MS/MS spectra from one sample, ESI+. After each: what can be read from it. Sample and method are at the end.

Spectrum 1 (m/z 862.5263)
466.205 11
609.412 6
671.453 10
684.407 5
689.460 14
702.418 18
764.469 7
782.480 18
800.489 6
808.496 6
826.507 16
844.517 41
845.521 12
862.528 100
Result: Neutral losses: H2O to 844.517, 2 H2O to 826.507, 3 H2O to 808.496. Retention time: 6.0 min.

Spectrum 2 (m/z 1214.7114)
372.337 32 C24H42N3+
1030.693 16 C57H96N3O13+
1048.703 21 C57H98N3O14+
1090.713 15 C59H100N3O15+
1092.693 15 C58H98N3O16+
1108.724 42 C59H102N3O16+
1126.735 52 C59H104N3O17+ (loss of C2O4)
1127.738 15
1152.714 45 C60H102N3O18+ (loss of CH2O3)
1153.717 14
1170.725 88 C60H104N3O19+ (loss of CO2)
1171.728 25
1196.704 33 C61H102N3O20+ (loss of H2O)
1214.714 100 C61H104N3O21+ (precursor)
Result: Tentatively Malonylniphimycin, CNC(=N)NCCCC=CCCCC(C)CC(C)C1OC(=O)C(C)C(O)C=CC(C)C(O)CC(O)C(C)C(O)CCC(C)C(O)CC2(O)OC(CC(OC(=O)CC(=O)O)CC(O)CC(O)CC(O)C=CC=CC1C)CC(OC(=O)CC(=O)O)C2O or a related isomer (C61H103N3O21, [M+H]+). Class: Carboxylic acids and derivatives. Retention time: 6.0 min.
Ranked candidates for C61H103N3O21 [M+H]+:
- 0.18 Malonylniphimycin, CNC(=N)NCCCC=CCCCC(C)CC(C)C1OC(=O)C(C)C(O)C=CC(C)C(O)CC(O)C(C)C(O)CCC(C)C(O)CC2(O)OC(CC(OC(=O)CC(=O)O)CC(O)CC(O)CC(O)C=CC=CC1C)CC(OC(=O)CC(=O)O)C2O
- 0.82 not listed

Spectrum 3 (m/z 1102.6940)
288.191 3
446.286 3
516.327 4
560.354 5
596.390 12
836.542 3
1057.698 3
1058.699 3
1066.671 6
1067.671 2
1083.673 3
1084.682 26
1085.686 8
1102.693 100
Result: Best ion formula, uncertain: C56H100N3O18+. A better scan would help confirm this. Retention time: 6.0 min.

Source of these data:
Organism or sample type: Streptomyces sp.
MS platform: Q Exactive
Material: culture extract
Method: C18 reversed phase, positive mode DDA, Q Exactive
Time: 14 days
Medium: ISP-2 agar
Extract: methanol
Project: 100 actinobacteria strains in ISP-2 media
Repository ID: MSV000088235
